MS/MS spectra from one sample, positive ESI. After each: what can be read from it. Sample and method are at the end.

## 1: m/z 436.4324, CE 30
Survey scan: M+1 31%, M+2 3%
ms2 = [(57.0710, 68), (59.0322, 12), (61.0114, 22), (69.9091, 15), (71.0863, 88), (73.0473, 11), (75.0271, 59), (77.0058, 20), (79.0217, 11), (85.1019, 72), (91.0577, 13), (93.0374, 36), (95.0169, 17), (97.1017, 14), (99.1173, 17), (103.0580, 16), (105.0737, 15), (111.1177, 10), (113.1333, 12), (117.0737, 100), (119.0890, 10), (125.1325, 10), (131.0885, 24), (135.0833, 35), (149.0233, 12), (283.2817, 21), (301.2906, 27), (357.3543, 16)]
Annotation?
Small ions: 125.1325 C9H17+, 113.1333 C8H17+, 111.1177 C8H15+, 99.1173 C7H15+, 97.1017 C7H13+, 85.1019 C6H13+, 71.0863 C5H11+. Retention time: 312 s.

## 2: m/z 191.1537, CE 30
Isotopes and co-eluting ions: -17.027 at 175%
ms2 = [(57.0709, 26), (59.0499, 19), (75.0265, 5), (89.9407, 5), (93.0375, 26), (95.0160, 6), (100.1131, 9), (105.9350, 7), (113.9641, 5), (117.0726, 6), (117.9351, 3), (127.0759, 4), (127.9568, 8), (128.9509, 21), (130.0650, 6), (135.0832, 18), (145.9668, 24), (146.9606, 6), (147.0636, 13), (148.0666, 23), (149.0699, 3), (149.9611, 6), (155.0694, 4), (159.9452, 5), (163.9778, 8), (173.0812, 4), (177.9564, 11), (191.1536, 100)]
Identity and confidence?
Unassigned. Retention time: 314 s.

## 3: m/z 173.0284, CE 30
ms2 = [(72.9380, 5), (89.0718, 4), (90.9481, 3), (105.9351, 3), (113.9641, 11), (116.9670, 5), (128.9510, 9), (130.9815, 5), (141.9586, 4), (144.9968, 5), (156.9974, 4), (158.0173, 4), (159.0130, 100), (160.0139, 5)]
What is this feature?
Likely inorganic or metal-containing ion. Estimated probability 0.80. Retention time: 312 s.

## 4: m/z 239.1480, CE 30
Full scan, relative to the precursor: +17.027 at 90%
ms2 = [(57.0709, 7, "C4H9+"), (58.0278, 4), (59.0498, 16, "C3H7O+"), (81.0707, 4, "C6H9+"), (89.0605, 100, "C4H9O2+"), (95.0863, 13, "C7H11+"), (105.0339, 18, "C7H5O+"), (106.1069, 3), (129.0413, 4), (133.0864, 32, "C6H13O3+"), (163.0754, 17), (222.0308, 7), (224.9620, 8)]
Best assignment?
[M+H]+ of C10H22O6; best candidate, uncertain: pentaethylene glycol, OCCOCCOCCOCCOCCO. Class: Organooxygen compounds. Estimated probability 0.63. Retention time: 313 s.
Structure candidates for C10H22O6 [M+H]+, most likely first: pentaethylene glycol, OCCOCCOCCOCCOCCO, p=63%; none of these, p=37%

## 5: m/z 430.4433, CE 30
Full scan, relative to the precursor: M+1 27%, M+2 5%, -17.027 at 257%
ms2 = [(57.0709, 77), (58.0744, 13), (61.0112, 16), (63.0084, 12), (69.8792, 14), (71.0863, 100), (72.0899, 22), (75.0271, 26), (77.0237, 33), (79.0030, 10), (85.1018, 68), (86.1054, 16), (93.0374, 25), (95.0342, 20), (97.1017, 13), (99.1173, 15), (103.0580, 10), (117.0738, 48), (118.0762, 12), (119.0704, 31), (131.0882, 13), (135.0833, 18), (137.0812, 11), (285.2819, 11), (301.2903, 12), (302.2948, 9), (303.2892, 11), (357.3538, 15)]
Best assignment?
Small ions: 137.0812 C5H13O4+, 119.0704 C5H11O3+, 99.1173 C7H15+, 97.1017 C7H13+, 85.1018 C6H13+, 77.0237 C2H5O3+, 71.0863 C5H11+. Retention time: 314 s.

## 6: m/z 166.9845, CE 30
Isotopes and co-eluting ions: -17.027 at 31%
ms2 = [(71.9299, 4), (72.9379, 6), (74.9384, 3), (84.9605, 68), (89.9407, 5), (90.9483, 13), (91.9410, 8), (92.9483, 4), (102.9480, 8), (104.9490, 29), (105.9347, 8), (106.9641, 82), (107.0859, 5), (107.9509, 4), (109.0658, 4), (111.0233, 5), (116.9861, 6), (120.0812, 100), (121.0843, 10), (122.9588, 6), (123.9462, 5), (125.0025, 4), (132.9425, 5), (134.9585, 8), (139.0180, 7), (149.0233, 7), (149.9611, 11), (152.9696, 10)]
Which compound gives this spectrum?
Likely inorganic or metal-containing ion. Estimated probability 0.80. Retention time: 314 s.

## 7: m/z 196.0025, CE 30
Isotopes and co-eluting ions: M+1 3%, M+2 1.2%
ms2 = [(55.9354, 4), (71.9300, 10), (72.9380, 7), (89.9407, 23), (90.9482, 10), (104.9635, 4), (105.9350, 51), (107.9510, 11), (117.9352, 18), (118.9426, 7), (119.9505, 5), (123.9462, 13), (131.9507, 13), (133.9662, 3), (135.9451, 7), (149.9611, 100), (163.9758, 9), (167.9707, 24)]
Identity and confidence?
Likely inorganic or metal-containing ion. Estimated probability 0.80. Retention time: 312 s.

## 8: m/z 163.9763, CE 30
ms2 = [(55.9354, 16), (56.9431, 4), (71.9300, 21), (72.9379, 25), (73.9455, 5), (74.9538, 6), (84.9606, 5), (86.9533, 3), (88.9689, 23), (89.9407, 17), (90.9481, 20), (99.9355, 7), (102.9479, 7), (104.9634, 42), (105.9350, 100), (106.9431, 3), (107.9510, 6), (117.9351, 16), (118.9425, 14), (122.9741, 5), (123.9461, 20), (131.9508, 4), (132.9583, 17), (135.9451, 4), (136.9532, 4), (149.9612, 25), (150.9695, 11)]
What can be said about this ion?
Likely inorganic or metal-containing ion. Estimated probability 0.80. Retention time: 313 s.

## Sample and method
Organism or sample type: Homo sapiens
Mass spectrometer: Agilent 6545 QTOF
Run details: material: breast cancer cells; extract: 80% methanol; strain: MDA-MB-231; genotype: KDM2B knockdown (shKDM2B); chromatography: Reversed phase; Agilent InfityLab Poroshell 120 SB-C18 (100 x 2.1mm, 2.7um)
Data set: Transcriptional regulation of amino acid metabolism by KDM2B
